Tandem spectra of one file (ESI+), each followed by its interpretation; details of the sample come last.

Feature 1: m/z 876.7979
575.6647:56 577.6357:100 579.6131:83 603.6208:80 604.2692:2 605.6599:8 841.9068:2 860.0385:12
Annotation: Ion formula C55H106NO6+; adduct and structure open. A better scan would help confirm this. Observed at 1710 s.

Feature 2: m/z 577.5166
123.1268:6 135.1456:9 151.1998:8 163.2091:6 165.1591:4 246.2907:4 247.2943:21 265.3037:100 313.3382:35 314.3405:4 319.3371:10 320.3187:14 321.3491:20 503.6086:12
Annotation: Ion formula C37H69O4+; adduct and structure open. A better scan would help confirm this. Observed at 1702 s.

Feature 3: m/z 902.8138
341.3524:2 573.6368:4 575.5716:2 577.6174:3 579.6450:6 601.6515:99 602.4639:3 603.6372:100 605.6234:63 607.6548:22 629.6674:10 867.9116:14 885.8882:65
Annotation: Tentative composition C57H108NO6+. Observed at 1709 s.

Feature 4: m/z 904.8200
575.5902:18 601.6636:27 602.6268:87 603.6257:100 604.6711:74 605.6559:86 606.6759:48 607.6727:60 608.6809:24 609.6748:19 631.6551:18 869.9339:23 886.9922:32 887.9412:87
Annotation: Ion formula C57H108NO6+; adduct and structure open. What was isolated is the M+2 isotope of that ion. Observed at 1710 s.

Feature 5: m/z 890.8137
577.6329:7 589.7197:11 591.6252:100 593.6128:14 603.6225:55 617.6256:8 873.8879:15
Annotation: Ion formula C56H108NO6+; adduct and structure open. A better scan would help confirm this. Observed at 1706 s.

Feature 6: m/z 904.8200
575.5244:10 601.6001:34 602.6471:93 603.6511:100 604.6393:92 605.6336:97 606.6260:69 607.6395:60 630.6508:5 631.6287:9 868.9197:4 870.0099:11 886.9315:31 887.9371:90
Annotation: Tentative composition C57H108NO6+. What was isolated is the M+2 isotope of that ion. Observed at 1701 s.

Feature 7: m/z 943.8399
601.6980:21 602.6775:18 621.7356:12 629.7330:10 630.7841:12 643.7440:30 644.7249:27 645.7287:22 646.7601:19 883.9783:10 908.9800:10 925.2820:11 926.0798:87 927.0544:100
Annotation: Tentative composition C59H111N2O6+. This ion alone may not settle the call. Observed at 1708 s.

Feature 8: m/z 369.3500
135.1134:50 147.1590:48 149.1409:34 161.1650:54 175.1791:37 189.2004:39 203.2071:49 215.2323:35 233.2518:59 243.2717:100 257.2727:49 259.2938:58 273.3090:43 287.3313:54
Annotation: Ion formula C27H45+; adduct and structure open. A better scan would help confirm this. Some main peaks are unassigned, so the spectrum may be mixed. Observed at 1705 s.

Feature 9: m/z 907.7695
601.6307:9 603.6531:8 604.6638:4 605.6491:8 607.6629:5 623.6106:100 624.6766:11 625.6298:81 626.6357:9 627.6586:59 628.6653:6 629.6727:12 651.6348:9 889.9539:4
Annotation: C57H104NaO6+; most likely C57H104O6 as [M+Na]+. No structure assigned. Likely class: Glycerolipids. A better scan would help confirm this. Observed at 1707 s.

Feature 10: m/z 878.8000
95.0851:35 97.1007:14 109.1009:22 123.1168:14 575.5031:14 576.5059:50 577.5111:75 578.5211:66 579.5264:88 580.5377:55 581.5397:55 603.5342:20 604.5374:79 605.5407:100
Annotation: Low-mass fragments fit 123.1168 C9H15+, 109.1009 C8H13+, 97.1007 C7H13+, 95.0851 C7H11+. Observed at 1701 s.

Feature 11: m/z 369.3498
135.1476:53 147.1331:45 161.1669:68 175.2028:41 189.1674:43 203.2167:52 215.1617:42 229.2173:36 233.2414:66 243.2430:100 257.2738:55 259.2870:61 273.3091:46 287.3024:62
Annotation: Tentative composition C27H45+. A better scan would help confirm this. Some main peaks are unassigned, so the spectrum may be mixed. Observed at 1695 s.

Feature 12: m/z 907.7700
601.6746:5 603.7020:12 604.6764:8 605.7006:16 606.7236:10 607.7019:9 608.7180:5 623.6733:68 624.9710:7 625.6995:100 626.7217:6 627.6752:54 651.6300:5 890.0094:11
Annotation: Ion formula C57H104NaO6+; adduct and structure open. A better scan would help confirm this. Observed at 1698 s.

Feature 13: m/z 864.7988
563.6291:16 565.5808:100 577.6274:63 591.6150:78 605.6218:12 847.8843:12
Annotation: Tentative composition C54H106NO6+. Observed at 1705 s.

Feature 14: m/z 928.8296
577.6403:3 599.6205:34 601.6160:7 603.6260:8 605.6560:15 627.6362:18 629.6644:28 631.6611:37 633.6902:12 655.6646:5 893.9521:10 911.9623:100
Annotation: Tentative composition C59H110NO6+. Observed at 1707 s.

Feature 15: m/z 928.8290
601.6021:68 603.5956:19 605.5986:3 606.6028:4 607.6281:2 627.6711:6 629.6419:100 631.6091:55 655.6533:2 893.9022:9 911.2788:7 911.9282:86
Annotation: Tentative composition C59H110NO6+. A better scan would help confirm this. Observed at 1697 s.

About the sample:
Organism: Homo sapiens
Mass spectrometer: LTQ Velos ETD
Study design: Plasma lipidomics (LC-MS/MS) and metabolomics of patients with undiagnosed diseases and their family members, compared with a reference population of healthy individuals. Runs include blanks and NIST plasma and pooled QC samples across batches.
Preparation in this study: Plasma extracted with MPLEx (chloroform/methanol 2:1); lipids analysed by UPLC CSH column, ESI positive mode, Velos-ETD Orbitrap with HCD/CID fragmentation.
Material: blood plasma
Method: LC-MS/MS lipidomics, positive mode
Title: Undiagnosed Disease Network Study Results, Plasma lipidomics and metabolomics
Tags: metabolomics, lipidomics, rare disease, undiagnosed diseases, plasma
